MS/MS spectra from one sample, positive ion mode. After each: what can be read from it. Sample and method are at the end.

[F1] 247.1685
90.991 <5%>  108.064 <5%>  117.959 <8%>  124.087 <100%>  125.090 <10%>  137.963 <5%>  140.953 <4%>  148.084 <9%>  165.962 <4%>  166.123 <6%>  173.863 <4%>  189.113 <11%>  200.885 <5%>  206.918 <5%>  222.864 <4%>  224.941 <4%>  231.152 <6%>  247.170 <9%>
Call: Best ion formula, uncertain: C16H23O2+. A better scan would help confirm this. RT 601 s.

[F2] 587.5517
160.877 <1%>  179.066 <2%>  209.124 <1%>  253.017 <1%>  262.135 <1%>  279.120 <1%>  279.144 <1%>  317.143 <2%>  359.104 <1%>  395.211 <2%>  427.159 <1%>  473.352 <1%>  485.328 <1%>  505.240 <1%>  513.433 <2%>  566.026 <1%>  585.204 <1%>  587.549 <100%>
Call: The ion is C36H72N2NaO2+. Another ion of the same compound would help confirm this. RT 573 s.

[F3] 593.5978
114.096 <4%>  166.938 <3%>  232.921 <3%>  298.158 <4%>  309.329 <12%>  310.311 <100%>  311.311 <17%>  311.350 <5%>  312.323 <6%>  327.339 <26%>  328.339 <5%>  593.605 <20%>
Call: [M+H]+ of C38H76N2O2; a weak lead is CCCCCCCCCCCCCCCCCC(=O)NCCNC(=O)CCCCCCCCCCCCCCCCC or something close to it. Class: Fatty Acyls. A better scan would help confirm this. RT 590 s.
Structure candidates for C38H76N2O2 [M+H]+, most likely first: CCCCCCCCCCCCCCCCCC(=O)NCCNC(=O)CCCCCCCCCCCCCCCCC, p=61%; something else, p=39%

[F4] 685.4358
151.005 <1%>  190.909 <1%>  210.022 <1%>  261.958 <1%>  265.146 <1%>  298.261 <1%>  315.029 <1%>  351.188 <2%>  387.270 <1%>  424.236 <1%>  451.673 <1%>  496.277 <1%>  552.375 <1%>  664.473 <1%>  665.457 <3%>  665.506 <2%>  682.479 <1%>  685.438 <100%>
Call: Best ion formula, uncertain: C42H63NaO4P+. A better scan would help confirm this. RT 572 s.

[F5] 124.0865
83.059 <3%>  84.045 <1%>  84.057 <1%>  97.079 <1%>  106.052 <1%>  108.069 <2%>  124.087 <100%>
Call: Best ion formula, uncertain: C6H10N3+. A better scan would help confirm this. RT 563 s.

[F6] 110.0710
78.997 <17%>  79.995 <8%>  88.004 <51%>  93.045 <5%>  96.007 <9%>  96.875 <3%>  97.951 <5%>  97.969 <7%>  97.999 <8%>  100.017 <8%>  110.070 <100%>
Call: Best ion formula, uncertain: C5H8N3+. RT 580 s.

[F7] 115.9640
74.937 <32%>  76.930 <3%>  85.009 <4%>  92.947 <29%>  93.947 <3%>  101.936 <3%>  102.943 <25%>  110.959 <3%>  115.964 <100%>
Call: Reads as inorganic or metal-containing ion. RT 601 s.

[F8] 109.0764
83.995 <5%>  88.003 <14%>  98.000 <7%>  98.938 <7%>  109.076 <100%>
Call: Best ion formula, uncertain: C6H9N2+. A better scan would help confirm this. RT 581 s.

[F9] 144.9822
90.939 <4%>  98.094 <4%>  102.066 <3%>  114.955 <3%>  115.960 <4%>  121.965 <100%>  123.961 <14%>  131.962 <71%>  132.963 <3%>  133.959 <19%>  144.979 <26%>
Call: Reads as inorganic or metal-containing ion. RT 583 s.

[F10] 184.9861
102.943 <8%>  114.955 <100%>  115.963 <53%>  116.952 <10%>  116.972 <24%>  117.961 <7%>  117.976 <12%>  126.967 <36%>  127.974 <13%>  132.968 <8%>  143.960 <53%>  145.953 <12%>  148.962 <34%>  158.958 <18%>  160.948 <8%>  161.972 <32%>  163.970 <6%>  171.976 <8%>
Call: Reads as inorganic or metal-containing ion. RT 601 s.

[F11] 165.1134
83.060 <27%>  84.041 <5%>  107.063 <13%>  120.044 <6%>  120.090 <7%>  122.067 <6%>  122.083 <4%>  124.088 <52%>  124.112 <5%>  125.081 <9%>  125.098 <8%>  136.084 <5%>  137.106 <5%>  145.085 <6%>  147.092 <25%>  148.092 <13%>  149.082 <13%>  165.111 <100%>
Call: The ion at 83.060 would be the monomer if this is a proton-bound dimer. By mass alone: 149.082 C7H9N4+, 124.112 C8H14N+. Formula: undetermined. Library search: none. RT 597 s.

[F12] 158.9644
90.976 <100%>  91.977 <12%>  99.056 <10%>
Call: Likely salt cluster ion: C2H2O4Na3+. A better scan would help confirm this. RT 595 s.

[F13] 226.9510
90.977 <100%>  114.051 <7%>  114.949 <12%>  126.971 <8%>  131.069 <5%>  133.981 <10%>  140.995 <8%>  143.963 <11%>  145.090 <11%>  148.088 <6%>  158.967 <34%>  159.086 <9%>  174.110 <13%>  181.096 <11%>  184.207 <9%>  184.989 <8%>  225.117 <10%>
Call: Likely salt cluster ion: C3HO4F3Na3+. A better scan would help confirm this. RT 596 s.

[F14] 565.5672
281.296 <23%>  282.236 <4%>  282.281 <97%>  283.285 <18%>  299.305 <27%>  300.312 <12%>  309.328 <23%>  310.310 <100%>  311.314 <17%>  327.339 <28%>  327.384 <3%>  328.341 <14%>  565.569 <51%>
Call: The ion is C36H73N2O2+. A better scan would help confirm this. RT 571 s.

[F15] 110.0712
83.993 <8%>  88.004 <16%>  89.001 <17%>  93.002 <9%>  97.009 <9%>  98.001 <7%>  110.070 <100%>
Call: Best ion formula, uncertain: C5H8N3+. RT 548 s.

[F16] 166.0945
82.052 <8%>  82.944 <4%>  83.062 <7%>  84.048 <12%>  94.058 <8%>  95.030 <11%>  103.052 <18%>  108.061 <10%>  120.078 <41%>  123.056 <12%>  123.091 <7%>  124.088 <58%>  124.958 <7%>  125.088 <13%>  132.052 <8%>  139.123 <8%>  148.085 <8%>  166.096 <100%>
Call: Formula: undetermined. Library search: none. RT 570 s.

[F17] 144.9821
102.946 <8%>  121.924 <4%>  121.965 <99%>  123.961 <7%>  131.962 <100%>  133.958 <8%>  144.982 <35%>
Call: Reads as inorganic or metal-containing ion. RT 551 s.

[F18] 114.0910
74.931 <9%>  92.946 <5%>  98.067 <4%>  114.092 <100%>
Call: Best ion formula, uncertain: C6H12NO+. A better scan would help confirm this. RT 567 s.

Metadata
Organism listed for the study: Homo sapiens
Instrument: maXis
Method: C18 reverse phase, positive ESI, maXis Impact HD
Material: culture supernatant
Extract: SPE, 100% methanol elution
Strain: Pseudomonas sp. 2 1 26
Setting: aerobic
Medium: reinforced clostridial medium
Study: HMP cultures full set
Accession: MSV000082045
